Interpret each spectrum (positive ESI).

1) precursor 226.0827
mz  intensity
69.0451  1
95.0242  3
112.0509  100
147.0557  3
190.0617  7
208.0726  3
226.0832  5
[M+H]+ of C9H11N3O4; best candidate, uncertain: Ancitabine, N=c1ccn2c(n1)OC1C(O)C(CO)OC12. It comes off at 5.0 min. Energy setting: 40.
Chance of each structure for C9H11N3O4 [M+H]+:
- Ancitabine, N=c1ccn2c(n1)OC1C(O)C(CO)OC12, p=0.60
- 3'-deoxy-3',4'-didehydro-cytidine, Nc1ccn(C2OC(CO)=CC2O)c(=O)n1, p=0.08
- N=c1ccn2c(n1)OCC1C(O)C(O)OC12, p=0.08
- N=c1ccn2c(n1)OC1C(CO)C(O)OC12, p=0.07
- something else, p=0.17
Assigned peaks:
- 226.0832 C9H12N3O4+ precursor
- 190.0617 C9H8N3O2+ (loss of 2 H2O)
- 112.0509 C4H6N3O+

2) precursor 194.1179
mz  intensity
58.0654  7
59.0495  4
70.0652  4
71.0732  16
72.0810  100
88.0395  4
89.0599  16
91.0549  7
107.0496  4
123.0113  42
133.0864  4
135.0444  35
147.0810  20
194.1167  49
Losses from the precursor: C3H9N to 135.0444. Fragments with one fitting formula: 91.0549 C7H7+, 89.0599 C4H9O2+, 72.0810 C4H10N+, 58.0654 C3H8N+. The spectrum may be mixed. It comes off at 5.0 min. Energy setting: 40.

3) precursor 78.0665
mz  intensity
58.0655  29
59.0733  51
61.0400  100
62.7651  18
Best ion formula, uncertain: CH8N3O+. It comes off at 5.0 min. Energy setting: 40.

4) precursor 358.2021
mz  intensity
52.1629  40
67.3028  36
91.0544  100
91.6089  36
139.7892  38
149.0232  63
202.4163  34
The ion is C21H28NO4+. It comes off at 5.0 min. Energy setting: 40.

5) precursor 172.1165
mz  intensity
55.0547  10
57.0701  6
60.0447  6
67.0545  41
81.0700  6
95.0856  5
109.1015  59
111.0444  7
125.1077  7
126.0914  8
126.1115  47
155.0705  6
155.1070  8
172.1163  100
Best ion formula, uncertain: C9H18NS+. The spectrum may be mixed. It comes off at 4.9 min. Energy setting: 40.
Assigned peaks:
- 172.1163 C9H18NS+ precursor
- 109.1015 C8H13+ (loss of CH5NS)
- 95.0856 C7H11+ (loss of C2H7NS)
- 81.0700 C6H9+ (loss of C3H9NS)
- 67.0545 C5H7+
- 57.0701 C4H9+
- 55.0547 C4H7+

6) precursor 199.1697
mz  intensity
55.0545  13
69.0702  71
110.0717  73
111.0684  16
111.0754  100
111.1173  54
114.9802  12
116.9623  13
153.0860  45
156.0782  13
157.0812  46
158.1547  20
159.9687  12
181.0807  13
Best ion formula, uncertain: C12H23O2+. The call may need more than this one scan. Some main peaks are unassigned, so the spectrum may be mixed. It comes off at 5.0 min. Energy setting: 40.

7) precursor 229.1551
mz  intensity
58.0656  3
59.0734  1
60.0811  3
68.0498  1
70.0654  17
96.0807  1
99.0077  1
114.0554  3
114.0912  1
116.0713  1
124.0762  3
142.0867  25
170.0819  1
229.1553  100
Likely Tmap, CC(C(=O)N1CCCC1C(=O)[O-])[N+](C)(C)C (C11H21N2O3, [M]+). Likely class: Carboxylic acids and derivatives. It comes off at 4.9 min. Energy setting: 40.
Chance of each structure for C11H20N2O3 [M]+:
- Tmap, CC(C(=O)N1CCCC1C(=O)[O-])[N+](C)(C)C, p=0.70
- something else, p=0.30
Assigned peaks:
- 229.1553 C11H21N2O3+ precursor
- 170.0819 C8H12NO3+ (loss of C3H9N)
- 142.0867 C7H12NO2+ (loss of C4H9NO)
- 124.0762 C7H10NO+
- 114.0554 C5H8NO2+
- 99.0077 C4H3O3+
- 70.0654 C4H8N+ pyrrolinium (proline/pyrrolidine immonium)
- 60.0811 C3H10N+ protonated trimethylamine
- 58.0656 C3H8N+

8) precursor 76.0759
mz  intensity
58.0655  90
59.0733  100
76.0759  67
C3H9NO, seen as [M+H]+; assigned to Trimethylamine N-oxide, C[N+](C)(C)[O-]. Likely class: Organonitrogen compounds. It comes off at 4.9 min. Energy setting: 40.
Chance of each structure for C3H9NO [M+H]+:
- Trimethylamine N-oxide, C[N+](C)(C)[O-], p=0.90
- something else, p=0.10
Assigned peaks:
- 76.0759 C3H10NO+ precursor
- 58.0655 C3H8N+ (loss of H2O)

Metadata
Mass spectrometer: Thermo Q Exactive HF-X Orbitrap
Run type: pooled QC
Method: positive ion data-dependent MS/MS
Sample: material: Blood (serum); chromatography: HILIC; SeQuant ZIC- pHILIC (150 x 2.1mm,5um)
Dataset: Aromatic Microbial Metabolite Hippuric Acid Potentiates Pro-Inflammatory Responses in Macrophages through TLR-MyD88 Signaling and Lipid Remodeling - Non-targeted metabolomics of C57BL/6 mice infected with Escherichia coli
